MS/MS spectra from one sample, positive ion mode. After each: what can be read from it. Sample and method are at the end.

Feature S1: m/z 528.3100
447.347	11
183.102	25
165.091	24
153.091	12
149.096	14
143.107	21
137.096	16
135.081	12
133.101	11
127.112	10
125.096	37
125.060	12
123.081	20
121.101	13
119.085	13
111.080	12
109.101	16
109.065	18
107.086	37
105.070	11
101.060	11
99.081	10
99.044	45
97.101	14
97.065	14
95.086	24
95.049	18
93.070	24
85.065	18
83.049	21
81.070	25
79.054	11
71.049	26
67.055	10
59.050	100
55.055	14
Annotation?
Low-mass fragments fit 109.101 C8H13+, 107.086 C8H11+, 97.101 C7H13+, 95.086 C7H11+, 93.070 C7H9+, 81.070 C6H9+, 59.050 C3H7O+, 55.055 C4H7+. Tentative formulas, best first: C34H42NO4+ (score 0.27, explains 100%); C27H47NO7P+ (score 0.21, explains 100%). Elutes at 229 s.

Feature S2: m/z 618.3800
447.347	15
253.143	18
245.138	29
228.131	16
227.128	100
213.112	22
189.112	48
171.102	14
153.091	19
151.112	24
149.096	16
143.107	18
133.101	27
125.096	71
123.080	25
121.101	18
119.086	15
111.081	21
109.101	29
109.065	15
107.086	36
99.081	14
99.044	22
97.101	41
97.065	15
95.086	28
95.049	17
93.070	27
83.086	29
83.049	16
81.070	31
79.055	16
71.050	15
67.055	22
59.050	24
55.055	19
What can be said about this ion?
Ion formula probably C31H56NO11+. Elutes at 229 s.

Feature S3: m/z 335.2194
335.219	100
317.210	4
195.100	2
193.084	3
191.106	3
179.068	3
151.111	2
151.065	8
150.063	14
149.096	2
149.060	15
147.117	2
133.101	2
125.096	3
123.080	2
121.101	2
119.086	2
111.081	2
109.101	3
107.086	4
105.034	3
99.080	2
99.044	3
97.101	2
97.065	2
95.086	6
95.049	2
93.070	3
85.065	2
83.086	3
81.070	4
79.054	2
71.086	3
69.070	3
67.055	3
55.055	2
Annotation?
Losses from the precursor: H2O to 317.210. C18H32NaO4+; most likely C18H32O4 as [M+Na]+. No structure assigned. (p = 0.75). Elutes at 229 s.

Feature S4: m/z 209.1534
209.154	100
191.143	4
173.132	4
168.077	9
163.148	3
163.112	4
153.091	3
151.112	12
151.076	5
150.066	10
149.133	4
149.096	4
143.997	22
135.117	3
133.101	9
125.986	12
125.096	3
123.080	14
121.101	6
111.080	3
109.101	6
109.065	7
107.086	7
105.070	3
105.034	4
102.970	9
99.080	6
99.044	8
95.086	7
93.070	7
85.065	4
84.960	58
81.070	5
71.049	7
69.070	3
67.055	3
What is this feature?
C13H21O2+; most likely C13H20O2 as [M+H]+. No structure assigned. Elutes at 229 s.

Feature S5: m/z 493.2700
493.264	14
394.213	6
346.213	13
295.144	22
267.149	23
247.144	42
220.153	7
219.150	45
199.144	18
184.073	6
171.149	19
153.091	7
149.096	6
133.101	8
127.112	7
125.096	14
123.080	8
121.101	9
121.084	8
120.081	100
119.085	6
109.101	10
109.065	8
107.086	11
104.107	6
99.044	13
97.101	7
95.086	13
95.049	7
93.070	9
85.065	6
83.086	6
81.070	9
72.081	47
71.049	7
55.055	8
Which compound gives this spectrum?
Ion formula probably C29H37N2O5+. A better scan would help confirm this. (p = 0.82). Elutes at 229 s.

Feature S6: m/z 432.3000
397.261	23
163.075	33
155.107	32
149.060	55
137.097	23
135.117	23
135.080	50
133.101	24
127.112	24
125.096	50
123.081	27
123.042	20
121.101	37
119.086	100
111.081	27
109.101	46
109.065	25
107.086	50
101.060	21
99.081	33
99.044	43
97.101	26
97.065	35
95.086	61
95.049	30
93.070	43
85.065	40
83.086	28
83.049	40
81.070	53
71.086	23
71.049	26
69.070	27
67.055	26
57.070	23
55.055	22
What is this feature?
Losses from the precursor: H2O + NH3 to 397.261. C22H42NO7+; most likely C22H38O7 as [M+NH4]+. No structure assigned. (p = 0.83). Elutes at 229 s.

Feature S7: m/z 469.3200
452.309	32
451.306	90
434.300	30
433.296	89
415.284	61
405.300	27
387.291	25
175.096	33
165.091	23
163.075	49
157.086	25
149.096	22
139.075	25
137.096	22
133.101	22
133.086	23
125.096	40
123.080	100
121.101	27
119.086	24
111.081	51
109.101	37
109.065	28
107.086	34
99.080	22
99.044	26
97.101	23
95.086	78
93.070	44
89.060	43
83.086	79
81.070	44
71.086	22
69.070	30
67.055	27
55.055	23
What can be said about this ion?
Ion formula probably C23H49O7S+. A better scan would help confirm this. (p = 0.70). Elutes at 230 s.
Chance of each structure for C23H48O7S [M+H]+: OCCOCCOCCOCCOCCOCCOCCCCCCCCCCCS: 30%; CCCCCCCCCCC(S)OCCOCCOCCOCCOCCOCCO: 3%; not listed: 67%

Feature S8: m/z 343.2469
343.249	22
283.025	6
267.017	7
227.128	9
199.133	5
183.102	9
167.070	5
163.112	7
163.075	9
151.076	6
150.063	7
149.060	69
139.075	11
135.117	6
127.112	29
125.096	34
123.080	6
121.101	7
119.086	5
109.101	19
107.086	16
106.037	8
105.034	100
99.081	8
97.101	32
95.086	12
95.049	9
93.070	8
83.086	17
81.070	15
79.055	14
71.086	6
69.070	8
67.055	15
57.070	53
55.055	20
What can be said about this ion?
C19H35O5+; most likely C19H34O5 as [M+H]+. No structure assigned. (p = 0.76). Elutes at 230 s.

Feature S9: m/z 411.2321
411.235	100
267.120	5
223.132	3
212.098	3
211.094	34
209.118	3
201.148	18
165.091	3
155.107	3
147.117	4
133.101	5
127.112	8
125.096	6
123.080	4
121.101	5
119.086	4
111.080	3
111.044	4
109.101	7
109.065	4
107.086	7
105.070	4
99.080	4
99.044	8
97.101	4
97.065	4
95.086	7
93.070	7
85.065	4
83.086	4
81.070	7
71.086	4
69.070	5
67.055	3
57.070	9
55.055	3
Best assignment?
C20H36NaO7+; most likely C20H36O7 as [M+Na]+. No structure assigned. A better scan would help confirm this. (p = 0.72). Elutes at 230 s.

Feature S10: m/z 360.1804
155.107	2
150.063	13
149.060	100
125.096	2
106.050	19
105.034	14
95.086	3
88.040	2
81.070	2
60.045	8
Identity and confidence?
Ion formula probably C20H26NO5+. (p = 0.53). Elutes at 231 s.

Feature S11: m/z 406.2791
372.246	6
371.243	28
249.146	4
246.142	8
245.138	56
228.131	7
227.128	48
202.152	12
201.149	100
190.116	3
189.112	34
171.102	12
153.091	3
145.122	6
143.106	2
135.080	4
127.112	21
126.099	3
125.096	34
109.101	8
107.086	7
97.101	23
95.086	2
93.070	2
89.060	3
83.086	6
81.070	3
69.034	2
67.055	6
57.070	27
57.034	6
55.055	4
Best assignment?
Losses from the precursor: H2O + NH3 to 371.243. Ion formula probably C20H40NO7+. Elutes at 231 s.

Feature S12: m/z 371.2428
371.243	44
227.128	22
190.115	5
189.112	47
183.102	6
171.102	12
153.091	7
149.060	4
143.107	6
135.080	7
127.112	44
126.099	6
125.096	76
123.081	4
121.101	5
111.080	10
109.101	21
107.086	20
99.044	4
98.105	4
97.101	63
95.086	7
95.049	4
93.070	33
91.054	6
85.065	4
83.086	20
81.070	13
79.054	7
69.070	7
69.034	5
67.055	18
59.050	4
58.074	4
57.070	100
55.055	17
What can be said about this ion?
Ion formula probably C20H35O6+. (p = 0.88). Elutes at 231 s.

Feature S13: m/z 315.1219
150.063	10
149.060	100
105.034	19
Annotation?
[M+H]+ of C18H18O5, probably Diethylene glycol dibenzoate, O=C(OCCOCCOC(=O)c1ccccc1)c1ccccc1. (p = 0.84). Elutes at 232 s.
Chance of each structure for C18H18O5 [M+H]+: Diethylene glycol dibenzoate, O=C(OCCOCCOC(=O)c1ccccc1)c1ccccc1: 84%; not listed: 16%

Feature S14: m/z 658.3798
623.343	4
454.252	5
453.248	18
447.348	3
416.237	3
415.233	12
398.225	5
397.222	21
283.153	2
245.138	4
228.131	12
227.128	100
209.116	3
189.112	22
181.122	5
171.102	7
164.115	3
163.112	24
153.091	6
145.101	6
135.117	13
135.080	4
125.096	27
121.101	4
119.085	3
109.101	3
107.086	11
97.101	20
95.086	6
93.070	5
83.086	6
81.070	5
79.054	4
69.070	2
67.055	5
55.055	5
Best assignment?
C33H56NO12+; most likely C33H52O12 as [M+NH4]+. No structure assigned. A better scan would help confirm this. (p = 0.72). Elutes at 232 s.

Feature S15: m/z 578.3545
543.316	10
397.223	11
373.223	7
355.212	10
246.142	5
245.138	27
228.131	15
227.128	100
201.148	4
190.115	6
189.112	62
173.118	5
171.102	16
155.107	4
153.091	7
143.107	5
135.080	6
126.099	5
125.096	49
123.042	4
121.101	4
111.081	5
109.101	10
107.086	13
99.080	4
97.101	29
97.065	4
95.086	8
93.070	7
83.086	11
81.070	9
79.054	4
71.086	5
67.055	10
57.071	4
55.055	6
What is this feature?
Ion formula probably C28H52NO11+. (p = 0.57). Elutes at 233 s.

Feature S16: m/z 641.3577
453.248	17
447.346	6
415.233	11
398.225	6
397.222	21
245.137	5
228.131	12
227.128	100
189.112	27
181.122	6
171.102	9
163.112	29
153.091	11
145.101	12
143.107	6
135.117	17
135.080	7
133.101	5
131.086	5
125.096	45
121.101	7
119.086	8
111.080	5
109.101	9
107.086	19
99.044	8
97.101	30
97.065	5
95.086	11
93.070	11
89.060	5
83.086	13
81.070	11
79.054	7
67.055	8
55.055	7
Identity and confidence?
Low-mass fragments fit 145.101 C11H13+, 135.117 C10H15+, 107.086 C8H11+, 97.101 C7H13+, 95.086 C7H11+, 93.070 C7H9+, 83.086 C6H11+, 81.070 C6H9+. Elutes at 233 s.

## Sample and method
Organism or sample type: Homo sapiens
MS platform: Q Exactive
Sample metadata: method: C18 reverse phase, positive ESI, Q Exactive; material: arm skin swab; time: day 5; extract: ethanol-water (9:1)
Repository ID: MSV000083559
